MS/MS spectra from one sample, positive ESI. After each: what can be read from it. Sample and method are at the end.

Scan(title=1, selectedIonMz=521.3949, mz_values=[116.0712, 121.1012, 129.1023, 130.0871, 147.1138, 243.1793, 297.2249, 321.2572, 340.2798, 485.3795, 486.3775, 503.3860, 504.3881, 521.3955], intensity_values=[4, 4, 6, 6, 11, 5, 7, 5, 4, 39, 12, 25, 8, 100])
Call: Likely formula C30H52N2O5 ([M+H]+, ion C30H53N2O5+). Elutes at 304 s.

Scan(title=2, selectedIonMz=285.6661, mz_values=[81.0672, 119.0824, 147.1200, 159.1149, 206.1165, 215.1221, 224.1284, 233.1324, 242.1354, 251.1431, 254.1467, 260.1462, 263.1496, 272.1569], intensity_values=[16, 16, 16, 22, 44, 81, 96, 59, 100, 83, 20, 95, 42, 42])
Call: Not annotated. Elutes at 305 s.

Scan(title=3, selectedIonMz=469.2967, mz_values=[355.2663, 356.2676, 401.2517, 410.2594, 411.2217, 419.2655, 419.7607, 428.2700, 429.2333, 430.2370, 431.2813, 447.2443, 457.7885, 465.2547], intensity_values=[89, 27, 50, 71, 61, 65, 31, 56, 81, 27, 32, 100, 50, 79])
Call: Unknown. Elutes at 307 s.

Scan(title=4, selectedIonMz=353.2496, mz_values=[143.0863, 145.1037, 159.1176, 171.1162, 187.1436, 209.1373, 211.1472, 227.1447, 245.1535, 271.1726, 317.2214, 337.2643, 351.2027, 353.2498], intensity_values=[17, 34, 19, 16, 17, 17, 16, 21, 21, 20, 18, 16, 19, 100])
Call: Ion formula probably C24H33O2+. May be an in-source fragment. Elutes at 315 s.

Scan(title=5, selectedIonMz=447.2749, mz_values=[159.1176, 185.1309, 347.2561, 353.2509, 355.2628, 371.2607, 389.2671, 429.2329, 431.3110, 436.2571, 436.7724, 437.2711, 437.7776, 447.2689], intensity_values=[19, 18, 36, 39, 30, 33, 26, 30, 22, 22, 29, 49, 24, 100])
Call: Ion formula probably C24H40NaO6+. This ion alone may not settle the call. Elutes at 316 s.

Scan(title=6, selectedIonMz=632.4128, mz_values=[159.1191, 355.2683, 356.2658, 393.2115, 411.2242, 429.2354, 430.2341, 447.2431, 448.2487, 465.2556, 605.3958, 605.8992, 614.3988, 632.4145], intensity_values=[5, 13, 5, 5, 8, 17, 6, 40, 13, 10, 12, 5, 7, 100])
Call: Neutral losses: H2O to 614.3988. Elutes at 320 s.

Scan(title=7, selectedIonMz=426.3220, mz_values=[81.0692, 159.1196, 161.1283, 173.1366, 335.2369, 337.2475, 353.2465, 355.2650, 356.2648, 371.2629, 373.2748, 374.2819, 391.2819, 426.3248], intensity_values=[11, 18, 15, 10, 11, 17, 14, 100, 15, 27, 80, 24, 61, 19], ion=["C6H9+", "", "", "", "", "", "", "C24H35O2+", "", "", "C24H37O3+", "C24H38O3+•", "C24H39O4+", "precursor"])
Call: Likely formula C24H40O5 ([M+NH4]+, ion C24H44NO5+). Confidence 0.92. Elutes at 320 s.
Possible structures for C24H40O5 [M+NH4]+ (probability): Muricholic acid, CC(CCC(=O)O)C1CCC2C3C(O)C(O)C4CC(O)CCC4(C)C3CCC12C (13%) | 3alpha,11beta,12beta-Trihydroxy-5beta-cholan-24-oic Acid, CC(CCC(=O)O)C1CCC2C3CCC4CC(O)CCC4(C)C3C(O)C(O)C12C (5%) | 3a,4b,12a-Trihydroxy-5b-cholanoic acid, CC(CCC(=O)O)C1CCC2C3CCC4C(O)C(O)CCC4(C)C3CC(O)C12C (4%) | avicholic acid, CC(CCC(=O)O)C1C(O)CC2C3C(O)CC4CC(O)CCC4(C)C3CCC21C (4%) | 1beta,3alpha,7alpha-Trihydroxy-5beta-cholan-24-oic Acid, CC(CCC(=O)O)C1CCC2C3C(O)CC4CC(O)CC(O)C4(C)C3CCC12C (4%) | none of these (70%)

Scan(title=8, selectedIonMz=401.2119, mz_values=[134.0590, 145.0628, 155.1419, 179.0472, 222.1871, 239.1462, 262.1812, 280.1769, 308.1697, 309.1729, 365.2005, 383.2003, 384.1995, 401.2098], intensity_values=[11, 30, 14, 13, 35, 12, 32, 46, 100, 25, 11, 47, 31, 64], ion=["C8H8NO+", "", "C10H19O+", "C5H11N2O3S+", "", "C14H23OS+", "C16H24NO2+", "C15H24N2O3+•", "C17H26NO2S+", "", "", "C19H31N2O4S+", "", "precursor"])
Call: Likely formula C19H32N2O5S ([M+H]+, ion C19H33N2O5S+). Confidence 0.76. Elutes at 324 s.

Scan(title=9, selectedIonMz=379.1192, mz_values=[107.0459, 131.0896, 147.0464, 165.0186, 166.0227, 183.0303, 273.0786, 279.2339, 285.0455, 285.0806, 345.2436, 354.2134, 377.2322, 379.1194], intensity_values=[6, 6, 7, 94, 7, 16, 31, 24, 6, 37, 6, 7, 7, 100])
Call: Ion formula probably C22H19O6+. Elutes at 325 s.

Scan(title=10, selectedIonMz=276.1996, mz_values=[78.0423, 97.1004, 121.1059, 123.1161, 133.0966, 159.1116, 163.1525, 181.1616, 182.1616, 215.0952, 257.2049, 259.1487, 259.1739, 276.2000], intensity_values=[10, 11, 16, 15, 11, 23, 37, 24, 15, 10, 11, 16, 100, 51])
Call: Fragments with one fitting formula: 97.1004 C7H13+. Elutes at 326 s.

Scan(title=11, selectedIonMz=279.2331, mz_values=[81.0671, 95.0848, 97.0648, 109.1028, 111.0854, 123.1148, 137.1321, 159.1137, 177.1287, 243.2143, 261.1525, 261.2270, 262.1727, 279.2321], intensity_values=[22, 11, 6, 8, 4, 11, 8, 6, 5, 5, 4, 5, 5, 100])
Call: Fragments with one fitting formula: 137.1321 C10H17+. Elutes at 327 s.

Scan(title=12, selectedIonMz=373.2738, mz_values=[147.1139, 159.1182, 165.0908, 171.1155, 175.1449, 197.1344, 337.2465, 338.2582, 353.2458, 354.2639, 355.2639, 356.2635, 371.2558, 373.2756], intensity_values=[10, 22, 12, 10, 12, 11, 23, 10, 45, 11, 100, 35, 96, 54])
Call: Ion formula probably C24H37O3+. Elutes at 327 s.

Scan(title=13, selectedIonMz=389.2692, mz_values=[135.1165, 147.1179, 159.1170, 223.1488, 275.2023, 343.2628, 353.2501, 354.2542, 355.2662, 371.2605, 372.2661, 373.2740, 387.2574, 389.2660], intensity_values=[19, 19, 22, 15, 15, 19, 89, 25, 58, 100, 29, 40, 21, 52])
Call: Composition C24H37O4+; not identified further. May be an in-source fragment. Elutes at 328 s.

Scan(title=14, selectedIonMz=424.3058, mz_values=[173.1319, 225.1640, 227.1481, 335.2326, 353.2462, 354.2505, 355.2622, 371.2589, 372.2651, 389.2688, 405.2748, 407.2780, 422.2896, 424.3037], intensity_values=[14, 19, 18, 14, 88, 23, 17, 100, 28, 50, 24, 24, 12, 35], ion=["C13H17+", "C17H21+", "", "", "C24H33O2+", "", "", "C24H35O3+", "", "C24H37O4+", "", "C24H39O5+", "", "precursor"])
Call: Tentatively 3-alpha-7-beta-12-keto, CC(CCC(=O)O)C1CCC2C3C(O)CC4CC(O)CCC4(C)C3CC(=O)C12C (C24H38O5, [M+NH4]+). Confidence 0.55. Elutes at 328 s.
Possible structures for C24H38O5 [M+NH4]+ (probability): 3-alpha-7-beta-12-keto, CC(CCC(=O)O)C1CCC2C3C(O)CC4CC(O)CCC4(C)C3CC(=O)C12C (55%) | CC(CCC(=O)O)C1CCC2C3CCC4CC(O)CC(=O)C4(C)C3CC(O)C12C (5%) | 3alpha,12beta-Dihydroxy-11-oxo-5beta-cholan-24-oic Acid, CC(CCC(=O)O)C1CCC2C3CCC4CC(O)CCC4(C)C3C(=O)C(O)C12C (5%) | CC(CCC(=O)O)C1CCC2C3C(O)CC4CC(O)CCC4(C)C3C(=O)CC12C (3%) | none of these (32%)

Scan(title=15, selectedIonMz=480.3141, mz_values=[75.0245, 92.0517, 228.1480, 317.1800, 317.2273, 335.1914, 335.2379, 353.2020, 353.2474, 426.2770, 444.2922, 462.3038, 463.3087, 480.3159], intensity_values=[17, 12, 10, 17, 11, 55, 34, 55, 10, 10, 28, 100, 17, 82], ion=["", "C3H10NS+", "", "", "", "C19H29NO2S+•", "", "C19H31NO3S+•", "C24H33O2+", "C24H42O4S+•", "C27H42NO2S+", "C27H44NO3S+", "", "precursor"])
Call: [M+H]+ of C27H45NO4S; a weak lead is CSCCNC(=O)CCC(C)C1CCC2C3C(=O)CC4CC(O)CCC4(C)C3CC(O)C12C or something close to it. Confidence 0.51. Elutes at 329 s.
Possible structures for C27H45NO4S [M+H]+ (probability): CSCCNC(=O)CCC(C)C1CCC2C3C(=O)CC4CC(O)CCC4(C)C3CC(O)C12C (42%) | none of these (58%)

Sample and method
Organism or sample type: Mus musculus
Acquired on: maXis
Preparation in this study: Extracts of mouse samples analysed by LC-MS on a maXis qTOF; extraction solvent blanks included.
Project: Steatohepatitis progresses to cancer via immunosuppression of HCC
